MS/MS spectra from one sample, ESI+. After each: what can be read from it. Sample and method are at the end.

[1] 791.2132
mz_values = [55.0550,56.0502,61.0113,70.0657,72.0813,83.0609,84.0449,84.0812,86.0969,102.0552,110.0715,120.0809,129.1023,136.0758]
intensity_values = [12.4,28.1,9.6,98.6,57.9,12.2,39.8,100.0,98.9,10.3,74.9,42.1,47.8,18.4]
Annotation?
Low-mass fragments fit 120.0809 C8H10N+, 110.0715 C5H8N3+, 102.0552 C4H8NO2+, 86.0969 C5H12N+, 84.0812 C5H10N+, 84.0449 C4H6NO+, 83.0609 C4H7N2+, 72.0813 C4H10N+, 70.0657 C4H8N+, 56.0502 C3H6N+, 55.0550 C4H7+. Often a marker: 120.0809 (phenylalanine immonium), 110.0715 (histidine immonium), 84.0812 (lysine or pipecolate immonium); isomers are possible. tR 2.6 min.

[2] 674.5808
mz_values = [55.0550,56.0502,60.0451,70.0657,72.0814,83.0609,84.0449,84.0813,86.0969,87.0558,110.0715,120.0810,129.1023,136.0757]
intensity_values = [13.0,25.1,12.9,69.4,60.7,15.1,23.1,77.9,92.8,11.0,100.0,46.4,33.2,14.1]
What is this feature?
Low-mass fragments fit 120.0810 C8H10N+, 110.0715 C5H8N3+, 87.0558 C3H7N2O+, 86.0969 C5H12N+, 84.0813 C5H10N+, 84.0449 C4H6NO+, 83.0609 C4H7N2+, 72.0814 C4H10N+, 70.0657 C4H8N+, 60.0451 C2H6NO+, 56.0502 C3H6N+, 55.0550 C4H7+. Often a marker: 120.0810 (phenylalanine immonium), 110.0715 (histidine immonium), 84.0813 (lysine or pipecolate immonium); isomers are possible. Formula candidates: C41H76N3O4+, score 0.33. tR 2.5 min.

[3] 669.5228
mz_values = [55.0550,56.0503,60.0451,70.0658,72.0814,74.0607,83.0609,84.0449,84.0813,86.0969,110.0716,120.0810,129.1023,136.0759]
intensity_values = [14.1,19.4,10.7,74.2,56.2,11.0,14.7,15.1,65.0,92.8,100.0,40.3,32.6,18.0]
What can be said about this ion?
Low-mass fragments fit 120.0810 C8H10N+, 110.0716 C5H8N3+, 86.0969 C5H12N+, 84.0813 C5H10N+, 84.0449 C4H6NO+, 83.0609 C4H7N2+, 74.0607 C3H8NO+, 72.0814 C4H10N+, 70.0658 C4H8N+, 60.0451 C2H6NO+, 56.0503 C3H6N+, 55.0550 C4H7+. Often a marker: 120.0810 (phenylalanine immonium), 110.0716 (histidine immonium), 84.0813 (lysine or pipecolate immonium); isomers are possible. tR 5.8 min.

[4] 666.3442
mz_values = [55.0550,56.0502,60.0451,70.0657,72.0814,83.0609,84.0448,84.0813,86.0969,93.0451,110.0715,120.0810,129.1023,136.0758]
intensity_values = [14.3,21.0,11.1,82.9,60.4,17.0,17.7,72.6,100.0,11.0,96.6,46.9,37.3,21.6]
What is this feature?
Low-mass fragments fit 120.0810 C8H10N+, 110.0715 C5H8N3+, 93.0451 C5H5N2+, 86.0969 C5H12N+, 84.0813 C5H10N+, 84.0448 C4H6NO+, 83.0609 C4H7N2+, 72.0814 C4H10N+, 70.0657 C4H8N+, 60.0451 C2H6NO+, 56.0502 C3H6N+, 55.0550 C4H7+. Often a marker: 120.0810 (phenylalanine immonium), 110.0715 (histidine immonium), 84.0813 (lysine or pipecolate immonium); isomers are possible. Formula candidates: C29H52N3O14+, score 0.13. tR 5.8 min.

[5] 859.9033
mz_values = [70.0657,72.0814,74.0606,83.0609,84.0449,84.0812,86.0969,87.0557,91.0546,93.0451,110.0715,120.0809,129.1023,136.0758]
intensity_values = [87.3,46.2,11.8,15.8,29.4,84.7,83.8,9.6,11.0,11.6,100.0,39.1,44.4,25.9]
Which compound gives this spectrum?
Low-mass fragments fit 120.0809 C8H10N+, 110.0715 C5H8N3+, 93.0451 C5H5N2+, 91.0546 C7H7+, 87.0557 C3H7N2O+, 86.0969 C5H12N+, 84.0812 C5H10N+, 84.0449 C4H6NO+, 83.0609 C4H7N2+, 74.0606 C3H8NO+, 72.0814 C4H10N+, 70.0657 C4H8N+. Often a marker: 120.0809 (phenylalanine immonium), 110.0715 (histidine immonium), 84.0812 (lysine or pipecolate immonium); isomers are possible. tR 5.8 min.

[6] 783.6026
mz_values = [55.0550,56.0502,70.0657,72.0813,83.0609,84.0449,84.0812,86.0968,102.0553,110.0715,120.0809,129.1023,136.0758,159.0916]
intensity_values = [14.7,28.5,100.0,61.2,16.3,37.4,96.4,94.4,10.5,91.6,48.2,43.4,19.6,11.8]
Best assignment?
Low-mass fragments fit 159.0916 C10H11N2+, 120.0809 C8H10N+, 110.0715 C5H8N3+, 102.0553 C4H8NO2+, 86.0968 C5H12N+, 84.0812 C5H10N+, 84.0449 C4H6NO+, 83.0609 C4H7N2+, 72.0813 C4H10N+, 70.0657 C4H8N+, 56.0502 C3H6N+, 55.0550 C4H7+. Often a marker: 120.0809 (phenylalanine immonium), 110.0715 (histidine immonium), 86.0968 (leucine or isoleucine immonium); isomers are possible. tR 2.5 min.

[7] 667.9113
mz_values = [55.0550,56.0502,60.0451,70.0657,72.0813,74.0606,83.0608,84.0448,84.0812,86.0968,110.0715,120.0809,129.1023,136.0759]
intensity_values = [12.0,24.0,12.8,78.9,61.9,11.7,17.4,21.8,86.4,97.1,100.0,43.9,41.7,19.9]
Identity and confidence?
Low-mass fragments fit 120.0809 C8H10N+, 110.0715 C5H8N3+, 86.0968 C5H12N+, 84.0812 C5H10N+, 84.0448 C4H6NO+, 83.0608 C4H7N2+, 74.0606 C3H8NO+, 72.0813 C4H10N+, 70.0657 C4H8N+, 60.0451 C2H6NO+, 56.0502 C3H6N+, 55.0550 C4H7+. Often a marker: 120.0809 (phenylalanine immonium), 110.0715 (histidine immonium), 86.0968 (leucine or isoleucine immonium); isomers are possible. tR 2.4 min.

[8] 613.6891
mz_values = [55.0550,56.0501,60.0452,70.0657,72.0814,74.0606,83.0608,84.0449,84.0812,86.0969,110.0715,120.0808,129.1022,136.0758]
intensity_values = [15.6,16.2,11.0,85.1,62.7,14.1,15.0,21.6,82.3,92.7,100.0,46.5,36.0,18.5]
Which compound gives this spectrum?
Low-mass fragments fit 120.0808 C8H10N+, 110.0715 C5H8N3+, 86.0969 C5H12N+, 84.0812 C5H10N+, 84.0449 C4H6NO+, 83.0608 C4H7N2+, 74.0606 C3H8NO+, 72.0814 C4H10N+, 70.0657 C4H8N+, 60.0452 C2H6NO+, 56.0501 C3H6N+, 55.0550 C4H7+. Often a marker: 120.0808 (phenylalanine immonium), 110.0715 (histidine immonium), 84.0812 (lysine or pipecolate immonium); isomers are possible. tR 2.6 min.

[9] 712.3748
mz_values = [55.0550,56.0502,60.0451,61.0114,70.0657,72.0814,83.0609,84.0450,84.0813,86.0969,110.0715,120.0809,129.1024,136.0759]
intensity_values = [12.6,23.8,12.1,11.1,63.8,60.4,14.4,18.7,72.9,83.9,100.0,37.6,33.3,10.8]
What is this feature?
Low-mass fragments fit 120.0809 C8H10N+, 110.0715 C5H8N3+, 86.0969 C5H12N+, 84.0813 C5H10N+, 84.0450 C4H6NO+, 83.0609 C4H7N2+, 72.0814 C4H10N+, 70.0657 C4H8N+, 60.0451 C2H6NO+, 56.0502 C3H6N+, 55.0550 C4H7+. Often a marker: 120.0809 (phenylalanine immonium), 110.0715 (histidine immonium), 84.0813 (lysine or pipecolate immonium); isomers are possible. Formula candidates: C33H54N5O12+, score 0.09. tR 5.8 min.

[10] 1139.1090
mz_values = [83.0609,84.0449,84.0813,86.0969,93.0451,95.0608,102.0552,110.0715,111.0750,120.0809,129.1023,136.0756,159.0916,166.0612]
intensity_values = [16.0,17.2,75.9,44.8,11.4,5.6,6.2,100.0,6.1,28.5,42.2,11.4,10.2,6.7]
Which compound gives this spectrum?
Low-mass fragments fit 159.0916 C10H11N2+, 120.0809 C8H10N+, 110.0715 C5H8N3+, 102.0552 C4H8NO2+, 95.0608 C5H7N2+, 93.0451 C5H5N2+, 86.0969 C5H12N+, 84.0813 C5H10N+, 84.0449 C4H6NO+, 83.0609 C4H7N2+. Often a marker: 120.0809 (phenylalanine immonium), 110.0715 (histidine immonium), 86.0969 (leucine or isoleucine immonium); isomers are possible. tR 2.5 min.

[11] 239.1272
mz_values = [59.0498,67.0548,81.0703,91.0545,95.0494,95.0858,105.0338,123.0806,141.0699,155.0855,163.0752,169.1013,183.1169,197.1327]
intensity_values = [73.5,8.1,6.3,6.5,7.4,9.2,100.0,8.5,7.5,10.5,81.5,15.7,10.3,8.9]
ann = ["C3H7O+ (C10H12O3 lost)","C5H7+ (C8H12O4 lost)","C6H9+ (C7H10O4 lost)","C7H7+ (C6H12O4 lost)","C6H7O+ (C7H12O3 lost)","C7H11+ (C6H8O4 lost)","C7H5O+ (C6H14O3 lost)","C8H11O+ (C5H8O3 lost)","C11H9+ (C2H10O4 lost)","C12H11+ (CH8O4 lost)","C10H11O2+ (C3H8O2 lost)","","",""]
Best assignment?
Ion C13H19O4+, likely [M+H]+ of C13H18O4; structure open. Likely class: Benzene and substituted derivatives. tR 2.6 min.

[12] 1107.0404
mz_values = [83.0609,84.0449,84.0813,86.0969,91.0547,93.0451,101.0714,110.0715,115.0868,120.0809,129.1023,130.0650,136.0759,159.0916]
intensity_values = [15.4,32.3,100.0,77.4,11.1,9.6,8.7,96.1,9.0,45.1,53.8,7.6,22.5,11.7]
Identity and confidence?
Low-mass fragments fit 159.0916 C10H11N2+, 130.0650 C9H8N+, 120.0809 C8H10N+, 115.0868 C5H11N2O+, 110.0715 C5H8N3+, 101.0714 C4H9N2O+, 93.0451 C5H5N2+, 91.0547 C7H7+, 86.0969 C5H12N+, 84.0813 C5H10N+, 84.0449 C4H6NO+, 83.0609 C4H7N2+. Often a marker: 120.0809 (phenylalanine immonium), 110.0715 (histidine immonium), 84.0813 (lysine or pipecolate immonium); isomers are possible. tR 2.6 min.

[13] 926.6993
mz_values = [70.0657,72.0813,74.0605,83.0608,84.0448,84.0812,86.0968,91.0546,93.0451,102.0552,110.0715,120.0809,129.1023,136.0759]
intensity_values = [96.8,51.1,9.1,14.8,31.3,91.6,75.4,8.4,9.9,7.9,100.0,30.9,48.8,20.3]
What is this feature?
Low-mass fragments fit 120.0809 C8H10N+, 110.0715 C5H8N3+, 102.0552 C4H8NO2+, 93.0451 C5H5N2+, 91.0546 C7H7+, 86.0968 C5H12N+, 84.0812 C5H10N+, 84.0448 C4H6NO+, 83.0608 C4H7N2+, 74.0605 C3H8NO+, 72.0813 C4H10N+, 70.0657 C4H8N+. Often a marker: 120.0809 (phenylalanine immonium), 110.0715 (histidine immonium), 86.0968 (leucine or isoleucine immonium); isomers are possible. tR 2.4 min.

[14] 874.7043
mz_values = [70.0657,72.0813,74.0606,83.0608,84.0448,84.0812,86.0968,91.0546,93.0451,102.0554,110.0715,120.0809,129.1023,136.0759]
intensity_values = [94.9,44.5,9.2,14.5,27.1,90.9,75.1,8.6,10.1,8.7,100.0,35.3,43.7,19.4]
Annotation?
Low-mass fragments fit 120.0809 C8H10N+, 110.0715 C5H8N3+, 102.0554 C4H8NO2+, 93.0451 C5H5N2+, 91.0546 C7H7+, 86.0968 C5H12N+, 84.0812 C5H10N+, 84.0448 C4H6NO+, 83.0608 C4H7N2+, 74.0606 C3H8NO+, 72.0813 C4H10N+, 70.0657 C4H8N+. Often a marker: 120.0809 (phenylalanine immonium), 110.0715 (histidine immonium), 86.0968 (leucine or isoleucine immonium); isomers are possible. tR 2.4 min.

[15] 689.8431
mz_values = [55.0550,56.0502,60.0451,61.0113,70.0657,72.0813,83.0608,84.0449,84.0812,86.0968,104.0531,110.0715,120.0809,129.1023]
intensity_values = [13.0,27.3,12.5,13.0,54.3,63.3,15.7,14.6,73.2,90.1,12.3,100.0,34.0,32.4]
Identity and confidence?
Low-mass fragments fit 120.0809 C8H10N+, 110.0715 C5H8N3+, 86.0968 C5H12N+, 84.0812 C5H10N+, 84.0449 C4H6NO+, 83.0608 C4H7N2+, 72.0813 C4H10N+, 70.0657 C4H8N+, 60.0451 C2H6NO+, 56.0502 C3H6N+, 55.0550 C4H7+. Often a marker: 120.0809 (phenylalanine immonium), 110.0715 (histidine immonium), 86.0968 (leucine or isoleucine immonium); isomers are possible. tR 2.6 min.

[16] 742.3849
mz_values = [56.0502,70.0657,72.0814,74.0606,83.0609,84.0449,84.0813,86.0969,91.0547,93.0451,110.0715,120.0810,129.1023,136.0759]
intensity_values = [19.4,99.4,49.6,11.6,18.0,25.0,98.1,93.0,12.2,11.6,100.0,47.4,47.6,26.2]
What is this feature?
Low-mass fragments fit 120.0810 C8H10N+, 110.0715 C5H8N3+, 93.0451 C5H5N2+, 91.0547 C7H7+, 86.0969 C5H12N+, 84.0813 C5H10N+, 84.0449 C4H6NO+, 83.0609 C4H7N2+, 74.0606 C3H8NO+, 72.0814 C4H10N+, 70.0657 C4H8N+, 56.0502 C3H6N+. Often a marker: 120.0810 (phenylalanine immonium), 110.0715 (histidine immonium), 86.0969 (leucine or isoleucine immonium); isomers are possible. tR 2.4 min.

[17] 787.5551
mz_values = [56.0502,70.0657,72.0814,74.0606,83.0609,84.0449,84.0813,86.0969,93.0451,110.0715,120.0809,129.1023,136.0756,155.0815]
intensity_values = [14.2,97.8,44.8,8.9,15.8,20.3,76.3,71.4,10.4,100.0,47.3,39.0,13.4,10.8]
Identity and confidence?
Low-mass fragments fit 120.0809 C8H10N+, 110.0715 C5H8N3+, 93.0451 C5H5N2+, 86.0969 C5H12N+, 84.0813 C5H10N+, 84.0449 C4H6NO+, 83.0609 C4H7N2+, 74.0606 C3H8NO+, 72.0814 C4H10N+, 70.0657 C4H8N+, 56.0502 C3H6N+. Often a marker: 120.0809 (phenylalanine immonium), 110.0715 (histidine immonium), 86.0969 (leucine or isoleucine immonium); isomers are possible. tR 2.4 min.

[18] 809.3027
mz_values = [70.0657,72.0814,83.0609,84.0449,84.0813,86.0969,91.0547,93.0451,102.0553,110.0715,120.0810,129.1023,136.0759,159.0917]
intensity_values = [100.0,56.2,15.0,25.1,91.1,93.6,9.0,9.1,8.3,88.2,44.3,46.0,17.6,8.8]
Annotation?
Low-mass fragments fit 159.0917 C10H11N2+, 120.0810 C8H10N+, 110.0715 C5H8N3+, 102.0553 C4H8NO2+, 93.0451 C5H5N2+, 91.0547 C7H7+, 86.0969 C5H12N+, 84.0813 C5H10N+, 84.0449 C4H6NO+, 83.0609 C4H7N2+, 72.0814 C4H10N+, 70.0657 C4H8N+. Often a marker: 120.0810 (phenylalanine immonium), 110.0715 (histidine immonium), 84.0813 (lysine or pipecolate immonium); isomers are possible. tR 5.8 min.

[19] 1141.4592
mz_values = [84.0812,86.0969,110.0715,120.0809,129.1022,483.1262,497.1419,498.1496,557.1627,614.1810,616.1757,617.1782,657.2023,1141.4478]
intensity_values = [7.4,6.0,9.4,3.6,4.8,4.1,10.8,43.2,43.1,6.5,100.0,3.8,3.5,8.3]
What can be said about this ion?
Low-mass fragments fit 110.0715 C5H8N3+, 86.0969 C5H12N+, 84.0812 C5H10N+. tR 2.9 min.

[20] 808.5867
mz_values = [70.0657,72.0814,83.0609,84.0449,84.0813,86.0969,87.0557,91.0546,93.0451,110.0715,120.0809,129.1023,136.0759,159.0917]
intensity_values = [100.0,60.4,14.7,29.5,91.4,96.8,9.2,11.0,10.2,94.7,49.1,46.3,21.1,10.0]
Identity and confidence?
Low-mass fragments fit 159.0917 C10H11N2+, 120.0809 C8H10N+, 110.0715 C5H8N3+, 93.0451 C5H5N2+, 91.0546 C7H7+, 87.0557 C3H7N2O+, 86.0969 C5H12N+, 84.0813 C5H10N+, 84.0449 C4H6NO+, 83.0609 C4H7N2+, 72.0814 C4H10N+, 70.0657 C4H8N+. Often a marker: 120.0809 (phenylalanine immonium), 110.0715 (histidine immonium), 84.0813 (lysine or pipecolate immonium); isomers are possible. tR 2.7 min.

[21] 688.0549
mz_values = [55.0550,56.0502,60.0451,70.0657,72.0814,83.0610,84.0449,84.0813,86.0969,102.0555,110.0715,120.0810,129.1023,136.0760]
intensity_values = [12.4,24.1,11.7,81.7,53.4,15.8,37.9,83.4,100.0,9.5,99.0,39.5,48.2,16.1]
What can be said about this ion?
Low-mass fragments fit 120.0810 C8H10N+, 110.0715 C5H8N3+, 102.0555 C4H8NO2+, 86.0969 C5H12N+, 84.0813 C5H10N+, 84.0449 C4H6NO+, 83.0610 C4H7N2+, 72.0814 C4H10N+, 70.0657 C4H8N+, 60.0451 C2H6NO+, 56.0502 C3H6N+, 55.0550 C4H7+. Often a marker: 120.0810 (phenylalanine immonium), 110.0715 (histidine immonium), 86.0969 (leucine or isoleucine immonium); isomers are possible. tR 2.5 min.

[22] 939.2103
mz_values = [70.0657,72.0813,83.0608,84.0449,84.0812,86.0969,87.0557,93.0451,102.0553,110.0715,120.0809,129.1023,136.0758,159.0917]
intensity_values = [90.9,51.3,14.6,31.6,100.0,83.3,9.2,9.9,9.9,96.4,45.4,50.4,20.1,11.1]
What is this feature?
Low-mass fragments fit 159.0917 C10H11N2+, 120.0809 C8H10N+, 110.0715 C5H8N3+, 102.0553 C4H8NO2+, 93.0451 C5H5N2+, 87.0557 C3H7N2O+, 86.0969 C5H12N+, 84.0812 C5H10N+, 84.0449 C4H6NO+, 83.0608 C4H7N2+, 72.0813 C4H10N+, 70.0657 C4H8N+. Often a marker: 120.0809 (phenylalanine immonium), 110.0715 (histidine immonium), 84.0812 (lysine or pipecolate immonium); isomers are possible. tR 2.6 min.

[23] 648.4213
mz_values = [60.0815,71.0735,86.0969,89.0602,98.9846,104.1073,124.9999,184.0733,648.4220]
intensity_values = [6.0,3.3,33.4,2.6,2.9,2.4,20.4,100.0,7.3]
ann = ["C3H10N+","","C5H12N+","","","","C2H6O4P+","C5H15NO4P+","C33H63NO9P+ precursor"]
What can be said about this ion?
Ion formula probably C33H63NO9P+. tR 3.0 min.

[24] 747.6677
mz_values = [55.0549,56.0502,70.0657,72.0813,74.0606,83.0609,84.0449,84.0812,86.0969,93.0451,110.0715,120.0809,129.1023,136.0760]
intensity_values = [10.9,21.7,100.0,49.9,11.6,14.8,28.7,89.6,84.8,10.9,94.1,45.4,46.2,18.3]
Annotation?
Low-mass fragments fit 120.0809 C8H10N+, 110.0715 C5H8N3+, 93.0451 C5H5N2+, 86.0969 C5H12N+, 84.0812 C5H10N+, 84.0449 C4H6NO+, 83.0609 C4H7N2+, 74.0606 C3H8NO+, 72.0813 C4H10N+, 70.0657 C4H8N+, 56.0502 C3H6N+, 55.0549 C4H7+. Often a marker: 120.0809 (phenylalanine immonium), 110.0715 (histidine immonium), 86.0969 (leucine or isoleucine immonium); isomers are possible. tR 2.4 min.

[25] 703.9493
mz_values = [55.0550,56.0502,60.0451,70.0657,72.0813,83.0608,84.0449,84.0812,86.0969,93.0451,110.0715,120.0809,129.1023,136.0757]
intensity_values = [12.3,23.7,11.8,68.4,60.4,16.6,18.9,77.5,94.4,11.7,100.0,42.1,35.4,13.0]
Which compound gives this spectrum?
Low-mass fragments fit 120.0809 C8H10N+, 110.0715 C5H8N3+, 93.0451 C5H5N2+, 86.0969 C5H12N+, 84.0812 C5H10N+, 84.0449 C4H6NO+, 83.0608 C4H7N2+, 72.0813 C4H10N+, 70.0657 C4H8N+, 60.0451 C2H6NO+, 56.0502 C3H6N+, 55.0550 C4H7+. Often a marker: 120.0809 (phenylalanine immonium), 110.0715 (histidine immonium), 86.0969 (leucine or isoleucine immonium); isomers are possible. tR 2.5 min.

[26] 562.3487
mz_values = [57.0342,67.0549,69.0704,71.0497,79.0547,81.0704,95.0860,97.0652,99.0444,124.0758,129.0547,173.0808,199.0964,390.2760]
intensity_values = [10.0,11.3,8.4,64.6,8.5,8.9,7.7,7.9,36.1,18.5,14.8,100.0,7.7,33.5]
ann = ["C3H5O+","C5H7+","C5H9+","C4H7O+","C6H7+","C6H9+","C7H11+","C6H9O+","C5H7O2+","C7H10NO+","C6H9O3+","C8H13O4+","C10H15O4+","C20H41NO4P+ (C8H12O4 lost)"]
Best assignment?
Ion formula probably C28H53NO8P+. Another ion of the same compound would help confirm this. tR 3.1 min.

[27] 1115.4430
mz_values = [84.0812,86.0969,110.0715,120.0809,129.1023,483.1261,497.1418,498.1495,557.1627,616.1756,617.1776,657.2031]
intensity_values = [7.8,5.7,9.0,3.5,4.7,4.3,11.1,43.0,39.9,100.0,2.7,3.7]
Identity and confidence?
Low-mass fragments fit 110.0715 C5H8N3+, 86.0969 C5H12N+, 84.0812 C5H10N+. tR 2.8 min.

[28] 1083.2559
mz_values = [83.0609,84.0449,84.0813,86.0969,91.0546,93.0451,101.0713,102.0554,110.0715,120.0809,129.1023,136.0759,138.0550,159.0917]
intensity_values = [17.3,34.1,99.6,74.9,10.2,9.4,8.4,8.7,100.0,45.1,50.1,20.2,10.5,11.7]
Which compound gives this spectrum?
Low-mass fragments fit 159.0917 C10H11N2+, 120.0809 C8H10N+, 110.0715 C5H8N3+, 102.0554 C4H8NO2+, 101.0713 C4H9N2O+, 93.0451 C5H5N2+, 91.0546 C7H7+, 86.0969 C5H12N+, 84.0813 C5H10N+, 84.0449 C4H6NO+, 83.0609 C4H7N2+. Often a marker: 120.0809 (phenylalanine immonium), 110.0715 (histidine immonium), 84.0813 (lysine or pipecolate immonium); isomers are possible. tR 2.7 min.

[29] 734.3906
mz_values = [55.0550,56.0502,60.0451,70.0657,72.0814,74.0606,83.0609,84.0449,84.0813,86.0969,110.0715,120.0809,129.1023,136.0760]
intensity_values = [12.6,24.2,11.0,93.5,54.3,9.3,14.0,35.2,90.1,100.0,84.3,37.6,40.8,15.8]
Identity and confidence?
Low-mass fragments fit 120.0809 C8H10N+, 110.0715 C5H8N3+, 86.0969 C5H12N+, 84.0813 C5H10N+, 84.0449 C4H6NO+, 83.0609 C4H7N2+, 74.0606 C3H8NO+, 72.0814 C4H10N+, 70.0657 C4H8N+, 60.0451 C2H6NO+, 56.0502 C3H6N+, 55.0550 C4H7+. Often a marker: 120.0809 (phenylalanine immonium), 110.0715 (histidine immonium), 84.0813 (lysine or pipecolate immonium); isomers are possible. tR 2.6 min.

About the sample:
Organism or sample type: Golden Syrian hamster
Acquired on: Q Exactive Plus
This injection: treatment: no antibiotics; material: spleen; health: uninfected; method: C8 column, positive mode, Q Exactive Plus
Project: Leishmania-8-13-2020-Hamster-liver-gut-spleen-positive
